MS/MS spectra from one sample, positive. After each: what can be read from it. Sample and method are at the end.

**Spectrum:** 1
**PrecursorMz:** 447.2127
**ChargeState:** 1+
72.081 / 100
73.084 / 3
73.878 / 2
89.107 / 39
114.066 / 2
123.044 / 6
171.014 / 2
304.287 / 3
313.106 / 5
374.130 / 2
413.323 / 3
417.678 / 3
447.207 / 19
By mass alone: 123.044 C7H7O2+, 89.107 C4H13N2+, 72.081 C4H10N+. Ranked ion formulas (unconfirmed): C23H31N2O7+ (score 0.09, explains 62%). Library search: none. Retention 2.8 min.

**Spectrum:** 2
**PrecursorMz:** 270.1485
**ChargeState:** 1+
55.055 / 7 <C4H7+>
101.060 / 14 <C5H9O2+>
170.096 / 52 <C12H12N+>
204.103 / 6
217.096 / 4
270.149 / 100 <C17H20NO2+ precursor>
C17H20NO2+; most likely C17H20NO2 as [M]+. No structure assigned. Estimated probability 0.79. Retention 2.8 min.
Structure candidates for C17H20NO2 [M]+, most likely first: O=C(O)CCCC[n+]1ccc(Cc2ccccc2)cc1 (in silico): 9%; O=C(O)CCCC[n+]1cccc(Cc2ccccc2)c1 (in silico): 8%; something else: 83%

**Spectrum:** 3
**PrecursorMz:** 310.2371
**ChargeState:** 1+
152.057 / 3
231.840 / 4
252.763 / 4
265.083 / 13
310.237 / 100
Ion formula probably C18H32NO3+. Retention 2.8 min.

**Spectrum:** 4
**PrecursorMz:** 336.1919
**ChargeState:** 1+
84.080 / 6 <C5H10N+>
101.060 / 13 <C5H9O2+>
133.102 / 6 <C10H13+>
144.939 / 6
166.970 / 6
290.185 / 21 <C16H24N3O2+ loss of CH2O2>
336.191 / 100 <C17H26N3O4+ precursor>
Ion formula probably C17H26N3O4+. This scan alone may not settle the call. Estimated probability 0.75. Retention 2.9 min.

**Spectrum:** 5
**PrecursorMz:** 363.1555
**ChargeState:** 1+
51.047 / 4
59.077 / 4
135.034 / 5
146.083 / 5
152.070 / 54 <C8H10NO2+>
166.086 / 48 <C9H12NO2+>
194.081 / 100 <C10H12NO3+>
262.752 / 5
275.139 / 7 <C15H19N2O3+ loss of C3H4O3>
285.121 / 5
303.133 / 10 <C16H19N2O4+ loss of C2H4O2>
Ion formula probably C18H23N2O6+. Estimated probability 0.50. Retention 2.9 min.

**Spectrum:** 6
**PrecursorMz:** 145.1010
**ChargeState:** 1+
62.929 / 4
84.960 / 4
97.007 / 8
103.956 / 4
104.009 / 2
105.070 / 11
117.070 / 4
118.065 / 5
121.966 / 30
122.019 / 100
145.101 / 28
The ion is C11H13+. This scan alone may not settle the call. Much of the strong signal is not assigned to this ion. Retention 3.0 min.

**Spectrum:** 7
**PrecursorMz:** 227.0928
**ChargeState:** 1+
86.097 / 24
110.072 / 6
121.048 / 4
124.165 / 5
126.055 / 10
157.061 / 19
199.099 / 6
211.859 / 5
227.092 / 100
Precursor loses CO to 199.099. By mass alone: 86.097 C5H12N+. Often a marker: 86.097 (leucine or isoleucine immonium); isomers are possible. No formula scored well. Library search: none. Retention 3.1 min.

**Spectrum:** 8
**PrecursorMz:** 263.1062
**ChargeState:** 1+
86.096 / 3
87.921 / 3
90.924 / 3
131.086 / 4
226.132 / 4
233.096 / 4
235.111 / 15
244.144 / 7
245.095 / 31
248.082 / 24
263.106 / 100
Precursor loses H2O to 245.095, CO to 235.111, CH2O to 233.096. By mass alone: 86.096 C5H12N+. No formula scored well. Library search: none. Retention 3.1 min.

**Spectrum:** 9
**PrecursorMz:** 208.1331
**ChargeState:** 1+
55.055 / 6 <C4H7+>
83.049 / 3 <C5H7O+>
84.960 / 42
93.070 / 3 <C7H9+>
100.101 / 3
101.060 / 15 <C5H9O2+>
102.970 / 4
108.081 / 54 <C7H10N+>
122.096 / 7 <C8H12N+ loss of C4H6O2>
125.986 / 7
143.997 / 7
149.060 / 15 <C9H9O2+ loss of C3H9N>
208.133 / 100 <C12H18NO2+ precursor>
The ion is C12H18NO2+. This scan alone may not settle the call. Estimated probability 0.95. Retention 3.1 min.

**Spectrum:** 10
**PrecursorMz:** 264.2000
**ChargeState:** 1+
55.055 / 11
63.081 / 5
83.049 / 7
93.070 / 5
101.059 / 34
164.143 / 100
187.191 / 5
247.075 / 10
By mass alone: 55.055 C4H7+. No formula scored well. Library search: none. Retention 3.2 min.

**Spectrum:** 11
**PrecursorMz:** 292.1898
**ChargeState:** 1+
168.101 / 3 <C9H14NO2+>
230.154 / 8 <C15H20NO+ loss of C2H6O2>
292.190 / 100 <C17H26NO3+ precursor>
C17H26NO3+; most likely C17H25NO3 as [M+H]+. No structure assigned. Estimated probability 0.88. Retention 3.2 min.

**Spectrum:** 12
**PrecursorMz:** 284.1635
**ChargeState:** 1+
55.055 / 9 <C4H7+>
97.076 / 4
101.059 / 4 <C5H9O2+>
107.049 / 6 <C7H7O+>
174.074 / 3
184.112 / 59 <C13H14N+>
213.266 / 4
220.864 / 4
225.090 / 7
249.090 / 4
261.041 / 19
267.100 / 8
284.164 / 100 <C18H22NO2+ precursor>
C18H22NO2+; most likely C18H21NO2 as [M+H]+. No structure assigned. This scan alone may not settle the call. Estimated probability 0.83. Retention 3.2 min.

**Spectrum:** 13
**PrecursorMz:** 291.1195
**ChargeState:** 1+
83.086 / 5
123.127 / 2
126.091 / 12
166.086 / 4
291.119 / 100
Ion formula probably C14H20NaO5+. This scan alone may not settle the call. Retention 3.2 min.

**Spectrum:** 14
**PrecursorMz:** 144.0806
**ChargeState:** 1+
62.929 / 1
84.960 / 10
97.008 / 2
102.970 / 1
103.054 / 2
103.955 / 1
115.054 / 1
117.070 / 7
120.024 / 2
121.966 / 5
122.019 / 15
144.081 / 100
The ion is C10H10N+. May be an in-source fragment. Retention 3.3 min.

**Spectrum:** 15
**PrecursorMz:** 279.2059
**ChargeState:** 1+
55.055 / 23 <C4H7+>
83.049 / 7 <C5H7O+>
86.901 / 5
101.060 / 36 <C5H9O2+>
123.091 / 18 <C7H11N2+>
179.154 / 42 <C11H19N2+>
279.206 / 100 <C16H27N2O2+ precursor>
Ion formula probably C16H27N2O2+. Estimated probability 0.87. Retention 3.3 min.

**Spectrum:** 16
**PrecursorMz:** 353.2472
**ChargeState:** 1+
50.016 / 4
57.033 / 5 <C3H5O+>
81.070 / 7 <C6H9+>
157.101 / 13 <C12H13+>
211.148 / 12 <C16H19+>
335.234 / 12
336.809 / 7
353.247 / 100 <C24H33O2+ precursor>
Ion formula probably C24H33O2+. Estimated probability 0.82. Retention 3.6 min.
Structure candidates for C24H32O2 [M+H]+, most likely first: C=CC1CC2=CC(=O)CCC2C2CCC3(CC)C(CCC34C=CCO4)C12: 22%; OC12CCCC34C5CCCC13C1C5C3CCCC15C1(O)CCCC35C4C21: 9%; CCC12CCC3C4CCC(=O)C=C4C4CC4C3C1C1CC1C21CCCO1: 6%; something else: 63%

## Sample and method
Species: Rattus norvegicus
MS platform: Q Exactive
Setting: site MI
Method: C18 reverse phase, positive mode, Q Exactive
Extract: 50% MeOH
Material: cecum
Project: CMI - SEED - Cecum Metabolomics
Accession: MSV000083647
